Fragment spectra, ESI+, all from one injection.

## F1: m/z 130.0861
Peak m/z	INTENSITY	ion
88.950	26
84.081	57	C5H10N+ (CH2O2 lost)
84.044	100	C4H6NO+ (C2H6O lost)
Annotation: Ion C6H12NO2+, likely [M+H]+ of C6H11NO2; structure open. The spectrum may be mixed. RT 5.3 min. Collision energy 50.

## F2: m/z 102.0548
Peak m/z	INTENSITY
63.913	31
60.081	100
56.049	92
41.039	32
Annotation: Ion C4H8NO2+, likely [M+H]+ of C4H7NO2; structure open. The spectrum may be mixed. RT 5.3 min. Collision energy 50.

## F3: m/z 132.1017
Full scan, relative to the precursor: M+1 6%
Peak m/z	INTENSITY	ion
111.060	6
86.096	100	C5H12N+ (CH2O2 lost)
57.034	12	C3H5O+ (C3H9NO lost)
56.955	7
44.049	16	C2H6N+ (C4H8O2 lost)
Annotation: Likely Leucine, CC(C)CC(N)C(=O)O or a close isomer (C6H13NO2, [M+H]+). Class: Carboxylic acids and derivatives. RT 5.2 min. Collision energy 50.
Possible structures for C6H13NO2 [M+H]+ (probability): Leucine, CC(C)CC(N)C(=O)O: 0.82; none of these: 0.18

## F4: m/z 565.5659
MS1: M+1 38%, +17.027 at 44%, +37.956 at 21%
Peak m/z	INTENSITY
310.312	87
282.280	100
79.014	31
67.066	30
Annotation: The ion is C36H73N2O2+. RT 5.3 min. Collision energy 50.

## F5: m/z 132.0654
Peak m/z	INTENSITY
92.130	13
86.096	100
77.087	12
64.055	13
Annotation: The ion is C5H10NO3+. This scan alone may not settle the call. Some main peaks are unassigned, so the spectrum may be mixed. The spectrum may be mixed. RT 5.3 min. Collision energy 50.

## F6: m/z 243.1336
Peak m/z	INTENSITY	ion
148.105	62
125.104	59
98.059	87	C5H8NO+
84.081	100	C5H10N+
Annotation: Best ion formula, uncertain: C11H19N2O4+. The spectrum may be mixed. RT 5.3 min. Collision energy 50.

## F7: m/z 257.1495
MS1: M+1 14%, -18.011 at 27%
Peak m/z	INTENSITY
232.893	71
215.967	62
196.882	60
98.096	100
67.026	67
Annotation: Best ion formula, uncertain: C12H21N2O4+. This scan alone may not settle the call. Some main peaks are unassigned, so the spectrum may be mixed. RT 5.3 min. Collision energy 50.

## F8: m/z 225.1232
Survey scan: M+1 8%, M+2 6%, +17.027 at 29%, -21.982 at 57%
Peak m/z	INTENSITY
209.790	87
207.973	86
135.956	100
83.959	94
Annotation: The ion is C11H17N2O3+. This scan alone may not settle the call. Some main peaks are unassigned, so the spectrum may be mixed. RT 5.2 min. Collision energy 50.

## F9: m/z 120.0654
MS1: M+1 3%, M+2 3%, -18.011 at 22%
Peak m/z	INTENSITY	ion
103.054	100
102.091	37
74.060	76	C3H8NO+ (CH2O2 lost)
58.065	64	C3H8N+ (CH2O3 lost)
56.049	63	C3H6N+ (CH2O2 + H2O lost)
Annotation: Ion C4H10NO3+, likely [M+H]+ of C4H9NO3; structure open. Class: Carboxylic acids and derivatives. RT 5.3 min. Collision energy 50.
Possible structures for C4H9NO3 [M+H]+ (probability): threonine, CC(O)C(N)C(=O)O: 0.28; Homoserine, NC(CCO)C(=O)O: 0.04; none of these: 0.68

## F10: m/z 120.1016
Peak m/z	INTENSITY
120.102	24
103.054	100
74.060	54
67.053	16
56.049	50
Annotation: The ion is C5H14NO2+. The spectrum may be mixed. RT 5.3 min. Collision energy 50.

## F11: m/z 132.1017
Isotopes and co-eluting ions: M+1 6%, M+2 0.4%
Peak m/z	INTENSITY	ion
86.096	100	C5H12N+ (CH2O2 lost)
86.060	9	C4H8NO+ (C2H6O lost)
69.070	11	C5H9+ (CH5NO2 lost)
57.034	8	C3H5O+ (C3H9NO lost)
56.049	7	C3H6N+ (C3H8O2 lost)
44.050	19	C2H6N+ (C4H8O2 lost)
Annotation: Likely Leucine, CC(C)CC(N)C(=O)O or a close isomer (C6H13NO2, [M+H]+). Class: Carboxylic acids and derivatives. RT 5.4 min. Collision energy 50.
Possible structures for C6H13NO2 [M+H]+ (probability): Leucine, CC(C)CC(N)C(=O)O: 0.84; none of these: 0.16

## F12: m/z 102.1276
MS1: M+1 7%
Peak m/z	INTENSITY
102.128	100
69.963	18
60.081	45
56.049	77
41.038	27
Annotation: The ion is C6H16N+. RT 5.4 min. Collision energy 50.

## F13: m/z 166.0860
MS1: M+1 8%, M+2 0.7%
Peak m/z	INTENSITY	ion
145.030	7
120.081	100	C8H10N+ (CH2O2 lost)
103.055	9	C8H7+ (CH5NO2 lost)
63.949	7
Annotation: Ion C9H12NO2+, likely [M+H]+ of C9H11NO2; structure open. RT 5.2 min. Collision energy 50.
Possible structures for C9H11NO2 [M+H]+ (probability): Phenylalanine, NC(Cc1ccccc1)C(=O)O: 0.26; Atrolactamide, CC(O)(C(N)=O)c1ccccc1: 0.03; none of these: 0.71

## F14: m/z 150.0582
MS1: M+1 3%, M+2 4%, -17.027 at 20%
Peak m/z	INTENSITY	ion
144.912	38
104.053	47	C4H10NS+ (CH2O2 lost)
86.986	42
71.093	35
61.011	100	C2H5S+ (C3H7NO2 lost)
56.050	92	C3H6N+ (C2H6O2S lost)
Annotation: Tentatively Methionine, CSCCC(N)C(=O)O (C5H11NO2S, [M+H]+). Class: Carboxylic acids and derivatives. RT 5.3 min. Collision energy 50.
Possible structures for C5H11NO2S [M+H]+ (probability): Methionine, CSCCC(N)C(=O)O: 0.56; none of these: 0.44

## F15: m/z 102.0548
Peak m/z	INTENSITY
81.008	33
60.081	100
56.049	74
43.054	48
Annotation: Ion C4H8NO2+, likely [M+H]+ of C4H7NO2; structure open. The spectrum may be mixed. RT 5.2 min. Collision energy 50.

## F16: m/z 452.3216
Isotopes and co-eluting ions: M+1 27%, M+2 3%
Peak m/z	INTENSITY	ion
262.741	75
155.070	100	C8H11O3+
111.043	64
89.060	74	C4H9O2+
Annotation: Tentatively Bis[2-(2-butoxyethoxy)ethyl] hexandioate, CCCCOCCOCCOC(=O)CCCCC(=O)OCCOCCOCCCC (C22H42O8, [M+NH4]+). This scan alone may not settle the call. RT 5.3 min. Collision energy 50.
Possible structures for C22H42O8 [M+NH4]+ (probability): Bis[2-(2-butoxyethoxy)ethyl] hexandioate, CCCCOCCOCCOC(=O)CCCCC(=O)OCCOCCOCCCC: 0.55; none of these: 0.45

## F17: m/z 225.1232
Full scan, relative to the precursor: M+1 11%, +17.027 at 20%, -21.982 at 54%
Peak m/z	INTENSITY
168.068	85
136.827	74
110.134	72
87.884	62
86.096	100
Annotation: The ion is C11H17N2O3+. This scan alone may not settle the call. Some main peaks are unassigned, so the spectrum may be mixed. RT 5.3 min. Collision energy 50.

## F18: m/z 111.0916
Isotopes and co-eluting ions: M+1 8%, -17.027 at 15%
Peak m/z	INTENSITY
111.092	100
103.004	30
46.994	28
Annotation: Best ion formula, uncertain: C6H11N2+. This ion alone may not settle the call. RT 5.4 min. Collision energy 50.

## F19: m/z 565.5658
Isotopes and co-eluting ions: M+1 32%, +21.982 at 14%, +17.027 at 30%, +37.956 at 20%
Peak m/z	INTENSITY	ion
437.842	41
310.310	100	C20H40NO+
282.279	80	C18H36NO+
96.895	32
Annotation: Best ion formula, uncertain: C36H73N2O2+. RT 5.2 min. Collision energy 50.
Possible structures for C36H72N2O2 [M+H]+ (probability): N-[2-(hexadecanoylamino)ethyl]octadecanamide, CCCCCCCCCCCCCCCCCC(=O)NCCNC(=O)CCCCCCCCCCCCCCC: 0.26; N-[4-(hexadecanoylamino)butyl]hexadecanamide, CCCCCCCCCCCCCCCC(=O)NCCCCNC(=O)CCCCCCCCCCCCCCC: 0.05; none of these: 0.69

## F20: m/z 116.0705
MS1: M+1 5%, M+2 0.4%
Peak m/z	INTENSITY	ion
116.071	22	C5H10NO2+ precursor
70.065	100	C4H8N+ pyrrolinium (proline/pyrrolidine immonium)
Annotation: [M+H]+ of C5H9NO2, probably Proline, O=C(O)C1CCCN1. Class: Carboxylic acids and derivatives. This scan alone may not settle the call. RT 5.2 min. Collision energy 50.
Possible structures for C5H9NO2 [M+H]+ (probability): Proline, O=C(O)C1CCCN1: 0.84; none of these: 0.16

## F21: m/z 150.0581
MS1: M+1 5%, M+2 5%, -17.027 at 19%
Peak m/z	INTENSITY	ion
133.033	35	C5H9O2S+ (NH3 lost)
97.074	32
61.011	58	C2H5S+ (C3H7NO2 lost)
56.049	100	C3H6N+ (C2H6O2S lost)
Annotation: Ion C5H12NO2S+, likely [M+H]+ of C5H11NO2S; structure open. RT 5.4 min. Collision energy 50.
Possible structures for C5H11NO2S [M+H]+ (probability): Methionine, CSCCC(N)C(=O)O: 0.32; none of these: 0.68

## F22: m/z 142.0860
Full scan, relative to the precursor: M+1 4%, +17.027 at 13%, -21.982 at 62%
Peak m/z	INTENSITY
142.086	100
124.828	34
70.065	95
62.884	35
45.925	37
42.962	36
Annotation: The ion is C7H12NO2+. RT 5.3 min. Collision energy 50.

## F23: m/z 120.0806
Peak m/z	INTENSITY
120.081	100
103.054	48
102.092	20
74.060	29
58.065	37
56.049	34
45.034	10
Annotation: The ion is C8H10N+. Possibly formed in the source. The spectrum may be mixed. RT 5.4 min. Collision energy 50.

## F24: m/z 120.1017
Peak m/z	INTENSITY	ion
120.102	52	C5H14NO2+ precursor
103.054	100
102.091	35	C5H12NO+ (H2O lost)
74.060	51	C3H8NO+ (C2H6O lost)
58.065	68	C3H8N+ (C2H6O2 lost)
56.050	65	C3H6N+ (C2H8O2 lost)
Annotation: Ion C5H14NO2+, likely [M+H]+ of C5H13NO2; structure open. The spectrum may be mixed. RT 5.3 min. Collision energy 50.
Possible structures for C5H13NO2 [M+H]+ (probability): 3-(2-hydroxyethylamino)propan-1-ol, OCCCNCCO: 0.16; none of these: 0.84

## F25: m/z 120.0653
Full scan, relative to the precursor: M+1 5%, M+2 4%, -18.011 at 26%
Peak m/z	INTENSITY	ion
103.054	100
74.060	80	C3H8NO+ (CH2O2 lost)
56.049	73	C3H6N+ (CH2O2 + H2O lost)
Annotation: Ion C4H10NO3+, likely [M+H]+ of C4H9NO3; structure open. Class: Carboxylic acids and derivatives. RT 5.2 min. Collision energy 50.
Possible structures for C4H9NO3 [M+H]+ (probability): threonine, CC(O)C(N)C(=O)O: 0.33; Homoserine, NC(CCO)C(=O)O: 0.06; none of these: 0.61

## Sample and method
MS platform: Thermo Orbitrap Exploris 240
Run type: blank
Sample metadata: material: Bacterial cells
Data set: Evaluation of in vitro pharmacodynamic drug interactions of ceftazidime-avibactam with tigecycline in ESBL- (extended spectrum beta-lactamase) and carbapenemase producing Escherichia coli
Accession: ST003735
